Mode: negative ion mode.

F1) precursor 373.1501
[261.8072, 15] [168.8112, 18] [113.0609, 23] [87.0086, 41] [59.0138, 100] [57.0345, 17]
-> Tentative composition C17H25O9-. A better scan would help confirm this. Confidence 0.79. The spectrum may be mixed. RT = 14.3 min Collision energy 30.

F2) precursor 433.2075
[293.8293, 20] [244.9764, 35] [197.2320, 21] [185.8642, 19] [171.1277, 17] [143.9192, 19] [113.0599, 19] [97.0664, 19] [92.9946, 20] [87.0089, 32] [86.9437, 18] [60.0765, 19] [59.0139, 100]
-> Tentative composition C20H33O10-. A better scan would help confirm this. Some main peaks are unassigned, so the spectrum may be mixed. RT = 14.3 min Collision energy 30.

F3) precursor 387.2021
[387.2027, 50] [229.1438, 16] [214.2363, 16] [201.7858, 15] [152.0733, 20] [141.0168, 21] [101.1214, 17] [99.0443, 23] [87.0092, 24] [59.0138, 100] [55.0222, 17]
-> Tentative composition C19H31O8-. Confidence 0.53. The spectrum may be mixed. RT = 14.3 min Collision energy 30.

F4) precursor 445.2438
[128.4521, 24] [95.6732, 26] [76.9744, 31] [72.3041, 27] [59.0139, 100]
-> Ion formula C22H37O9-; adduct and structure open. A better scan would help confirm this. Some main peaks are unassigned, so the spectrum may be mixed. The spectrum may be mixed. RT = 14.3 min Collision energy 30.

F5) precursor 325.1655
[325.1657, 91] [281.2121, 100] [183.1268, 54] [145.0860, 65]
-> Tentative composition C17H25O6-. A better scan would help confirm this. The spectrum may be mixed. RT = 14.4 min Collision energy 30.

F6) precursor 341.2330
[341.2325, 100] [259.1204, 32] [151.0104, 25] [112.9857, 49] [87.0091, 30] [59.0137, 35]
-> Tentative composition C19H33O5-. A better scan would help confirm this. The spectrum may be mixed. RT = 14.4 min Collision energy 30.

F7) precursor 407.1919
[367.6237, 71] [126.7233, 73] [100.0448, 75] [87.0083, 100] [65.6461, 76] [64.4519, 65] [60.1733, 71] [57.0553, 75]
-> Tentative composition C18H31O10-. Some main peaks are unassigned, so the spectrum may be mixed. RT = 14.4 min Collision energy 30.

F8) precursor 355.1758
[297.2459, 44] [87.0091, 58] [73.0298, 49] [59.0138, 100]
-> Tentative composition C18H27O7-. Confidence 0.53. The spectrum may be mixed. RT = 14.4 min Collision energy 30.

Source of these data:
Sample origin: Caenorhabditis elegans
MS platform: Thermo Orbitrap ID-X Tribrid
Study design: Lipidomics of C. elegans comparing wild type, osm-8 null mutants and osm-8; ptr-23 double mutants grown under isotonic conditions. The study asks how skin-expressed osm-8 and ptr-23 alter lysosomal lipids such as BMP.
Material: whole worms (day 1 adults)
Genotype: osm-8(dr170) mutant
Time: day 1 adult
Medium: NGM plates with OP50, 51 mM NaCl
Method: negative mode lipidomics, C18
Study: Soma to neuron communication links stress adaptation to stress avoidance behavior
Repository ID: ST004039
